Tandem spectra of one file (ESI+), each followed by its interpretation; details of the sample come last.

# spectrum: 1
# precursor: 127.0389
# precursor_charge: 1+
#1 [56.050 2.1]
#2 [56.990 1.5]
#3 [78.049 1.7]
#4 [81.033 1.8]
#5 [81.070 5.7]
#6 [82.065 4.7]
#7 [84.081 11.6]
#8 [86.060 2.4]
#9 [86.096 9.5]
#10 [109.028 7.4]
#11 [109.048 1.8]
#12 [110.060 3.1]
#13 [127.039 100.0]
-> Neutral losses: H2O to 109.028, CH2O2 to 81.033. By mass alone: 109.028 C6H5O2+, 81.033 C5H5O+. No formula scored well. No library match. Observed at 1.1 min.

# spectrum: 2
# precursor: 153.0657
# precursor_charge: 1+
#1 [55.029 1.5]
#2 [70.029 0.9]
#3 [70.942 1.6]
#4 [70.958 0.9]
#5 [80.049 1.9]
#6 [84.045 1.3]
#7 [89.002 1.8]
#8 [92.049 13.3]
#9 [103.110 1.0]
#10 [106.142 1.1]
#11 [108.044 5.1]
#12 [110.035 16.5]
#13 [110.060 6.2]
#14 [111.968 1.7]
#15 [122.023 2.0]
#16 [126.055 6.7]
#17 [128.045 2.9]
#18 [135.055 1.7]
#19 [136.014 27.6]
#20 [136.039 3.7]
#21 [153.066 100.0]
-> The ion is C7H9N2O2+. Observed at 1.1 min.

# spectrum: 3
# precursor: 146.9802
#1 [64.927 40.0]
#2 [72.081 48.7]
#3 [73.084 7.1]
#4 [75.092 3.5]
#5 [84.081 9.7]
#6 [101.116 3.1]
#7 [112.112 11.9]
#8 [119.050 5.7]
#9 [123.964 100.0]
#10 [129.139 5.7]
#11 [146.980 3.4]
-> Likely inorganic or metal-containing ion. This scan alone may not settle the call. Confidence 0.78. Observed at 1.0 min.

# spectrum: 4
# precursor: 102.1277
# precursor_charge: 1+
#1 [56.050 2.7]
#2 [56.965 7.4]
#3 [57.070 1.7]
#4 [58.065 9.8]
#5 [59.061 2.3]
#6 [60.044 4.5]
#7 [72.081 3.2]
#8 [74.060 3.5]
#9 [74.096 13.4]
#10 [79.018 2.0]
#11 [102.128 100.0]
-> Likely formula C6H15N ([M+H]+, ion C6H16N+). Likely class: Organonitrogen compounds. Confidence 0.86. Observed at 1.0 min.
Annotated peaks: 57.070 = C4H9+ (loss of C2H7N); 58.065 = C3H8N+ (loss of C3H8); 72.081 = C4H10N+ (loss of C2H6); 74.096 = C4H12N+ (loss of C2H4); 102.128 = precursor
Candidates for C6H15N [M+H]+, with the chance of each: Triethylamine, CCN(CC)CC 43%; something else 57%

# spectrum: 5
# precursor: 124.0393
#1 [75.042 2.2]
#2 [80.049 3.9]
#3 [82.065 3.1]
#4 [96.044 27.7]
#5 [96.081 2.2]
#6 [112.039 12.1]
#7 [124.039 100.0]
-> Likely formula C6H5NO2 ([M+H]+, ion C6H6NO2+). Confidence 0.79. Observed at 1.1 min.
Annotated peaks: 80.049 = C5H6N+ (loss of CO2); 96.044 = C5H6NO+ (loss of CO); 124.039 = precursor

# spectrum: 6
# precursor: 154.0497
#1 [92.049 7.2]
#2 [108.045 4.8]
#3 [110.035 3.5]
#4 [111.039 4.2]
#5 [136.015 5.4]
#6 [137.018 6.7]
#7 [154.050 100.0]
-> [M+H]+ of C7H7NO3; best candidate, uncertain: 5-Aminosalicylic acid, Nc1ccc(O)c(C(=O)O)c1. Confidence 0.54. Observed at 1.1 min.
Annotated peaks: 92.049 = C6H6N+ (loss of CH2O3); 108.045 = C6H6NO+ (loss of CH2O2); 136.015 = C7H4O3+•; 154.050 = precursor
Candidates for C7H7NO3 [M+H]+, with the chance of each: 5-Aminosalicylic acid, Nc1ccc(O)c(C(=O)O)c1 54%; 4-Hydroxy-6-methylnicotinic acid, Cc1cc(=O)c(C(=O)O)c[nH]1 6%; something else 40%

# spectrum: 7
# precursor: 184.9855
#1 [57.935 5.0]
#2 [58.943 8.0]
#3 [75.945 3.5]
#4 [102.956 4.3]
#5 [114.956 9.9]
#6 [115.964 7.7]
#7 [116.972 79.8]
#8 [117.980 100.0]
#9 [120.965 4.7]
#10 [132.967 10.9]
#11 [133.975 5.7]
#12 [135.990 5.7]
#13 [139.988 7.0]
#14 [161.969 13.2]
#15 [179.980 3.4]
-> Likely inorganic or metal-containing ion. Confidence 0.80. Observed at 1.0 min.

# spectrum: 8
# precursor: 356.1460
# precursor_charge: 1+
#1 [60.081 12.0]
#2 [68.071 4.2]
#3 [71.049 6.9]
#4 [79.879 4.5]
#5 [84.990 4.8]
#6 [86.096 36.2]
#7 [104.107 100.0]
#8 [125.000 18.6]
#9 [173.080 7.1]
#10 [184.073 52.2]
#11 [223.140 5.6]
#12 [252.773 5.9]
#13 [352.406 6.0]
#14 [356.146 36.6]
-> A weak lead: LPC 5:1;O, C13H26NO8P, [M+H]+. Confidence 0.89. Observed at 1.1 min.
Annotated peaks: 60.081 = C3H10N+; 71.049 = C4H7O+; 86.096 = C5H12N+; 104.107 = C5H14NO+; 125.000 = C2H6O4P+; 173.080 = C8H13O4+; 184.073 = C5H15NO4P+; 356.146 = precursor

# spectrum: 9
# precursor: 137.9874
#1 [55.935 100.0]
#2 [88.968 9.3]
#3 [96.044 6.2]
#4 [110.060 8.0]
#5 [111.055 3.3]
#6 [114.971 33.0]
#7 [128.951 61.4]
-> Likely inorganic or metal-containing ion. Confidence 0.80. Observed at 1.1 min.

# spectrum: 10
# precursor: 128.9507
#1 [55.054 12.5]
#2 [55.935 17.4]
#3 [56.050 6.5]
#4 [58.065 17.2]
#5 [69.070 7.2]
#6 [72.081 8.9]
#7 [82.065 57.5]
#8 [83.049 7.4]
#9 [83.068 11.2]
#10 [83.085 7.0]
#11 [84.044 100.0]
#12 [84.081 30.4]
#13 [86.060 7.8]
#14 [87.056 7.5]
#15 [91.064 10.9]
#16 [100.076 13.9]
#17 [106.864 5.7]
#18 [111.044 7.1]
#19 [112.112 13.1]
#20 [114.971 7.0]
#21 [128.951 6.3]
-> No formula scored well. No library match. Observed at 1.2 min.

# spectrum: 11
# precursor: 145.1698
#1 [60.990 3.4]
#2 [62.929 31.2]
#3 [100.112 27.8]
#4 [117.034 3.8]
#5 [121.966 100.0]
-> Likely formula C8H20N2 ([M+H]+, ion C8H21N2+). Much of the strong signal is not assigned to this ion. Observed at 1.1 min.

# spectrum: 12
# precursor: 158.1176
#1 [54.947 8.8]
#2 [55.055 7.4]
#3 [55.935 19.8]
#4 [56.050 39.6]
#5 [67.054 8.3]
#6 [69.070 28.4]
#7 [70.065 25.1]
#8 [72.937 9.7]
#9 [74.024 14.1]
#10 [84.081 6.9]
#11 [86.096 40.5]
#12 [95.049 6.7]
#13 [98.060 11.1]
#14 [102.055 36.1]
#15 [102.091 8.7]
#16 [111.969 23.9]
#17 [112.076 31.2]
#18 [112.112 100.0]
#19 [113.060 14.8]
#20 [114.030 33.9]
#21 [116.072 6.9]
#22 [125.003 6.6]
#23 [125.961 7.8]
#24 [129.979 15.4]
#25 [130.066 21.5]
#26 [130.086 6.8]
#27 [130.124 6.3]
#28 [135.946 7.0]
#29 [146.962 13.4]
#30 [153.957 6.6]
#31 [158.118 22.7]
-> Ion formula probably C8H16NO2+. Confidence 0.69. Observed at 1.2 min.
Annotated peaks: 55.055 = C4H7+; 56.050 = C3H6N+; 67.054 = C5H7+ (loss of C3H9NO2); 69.070 = C5H9+ (loss of C3H7NO2); 70.065 = C4H8N+ (loss of C4H8O2); 74.024 = C2H4NO2+ (loss of C6H12); 84.081 = C5H10N+ (loss of C3H6O2); 86.096 = C5H12N+ (loss of C3H4O2); 95.049 = C6H7O+ (loss of C2H9NO); 98.060 = C5H8NO+ (loss of C3H8O); 102.055 = C4H8NO2+ (loss of C4H8); 102.091 = C5H12NO+ (loss of C3H4O); 112.076 = C6H10NO+ (loss of C2H6O); 112.112 = C7H14N+ (loss of CH2O2); 113.060 = C6H9O2+ (loss of C2H7N); 130.086 = C6H12NO2+ (loss of C2H4); 158.118 = precursor

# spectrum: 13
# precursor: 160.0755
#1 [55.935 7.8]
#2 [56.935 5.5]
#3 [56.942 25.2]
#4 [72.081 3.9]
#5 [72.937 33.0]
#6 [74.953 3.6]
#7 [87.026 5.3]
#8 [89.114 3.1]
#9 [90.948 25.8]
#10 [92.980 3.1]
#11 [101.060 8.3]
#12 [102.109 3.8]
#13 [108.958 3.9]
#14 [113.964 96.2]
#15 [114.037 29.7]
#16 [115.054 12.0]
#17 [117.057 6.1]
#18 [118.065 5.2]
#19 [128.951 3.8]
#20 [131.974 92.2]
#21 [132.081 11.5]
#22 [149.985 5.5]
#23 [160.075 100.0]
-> The ion is C10H10NO+. Much of the strong signal is not assigned to this ion. Observed at 1.1 min.

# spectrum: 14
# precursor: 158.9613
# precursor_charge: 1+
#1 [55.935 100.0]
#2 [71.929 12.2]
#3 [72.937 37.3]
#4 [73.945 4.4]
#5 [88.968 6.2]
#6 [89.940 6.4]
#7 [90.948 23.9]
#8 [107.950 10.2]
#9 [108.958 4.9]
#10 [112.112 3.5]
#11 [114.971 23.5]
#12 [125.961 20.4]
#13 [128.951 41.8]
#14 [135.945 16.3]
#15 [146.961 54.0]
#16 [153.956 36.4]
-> Likely inorganic or metal-containing ion. Confidence 0.80. Observed at 1.3 min.

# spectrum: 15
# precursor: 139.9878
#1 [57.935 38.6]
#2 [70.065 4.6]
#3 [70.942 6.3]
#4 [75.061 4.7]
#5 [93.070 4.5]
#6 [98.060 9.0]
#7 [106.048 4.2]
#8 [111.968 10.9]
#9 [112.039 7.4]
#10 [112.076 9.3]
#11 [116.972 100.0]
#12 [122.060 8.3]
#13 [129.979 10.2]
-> Likely inorganic or metal-containing ion. This scan alone may not settle the call. Confidence 0.78. Observed at 1.2 min.

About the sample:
Organism: Mus musculus
Acquired on: Q Exactive
Preparation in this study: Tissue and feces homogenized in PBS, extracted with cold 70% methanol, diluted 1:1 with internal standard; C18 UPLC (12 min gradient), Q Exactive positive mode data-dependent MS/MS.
Extract: 70% methanol
Material: gallbladder
Dataset: BAAT knockout mouse metabolome
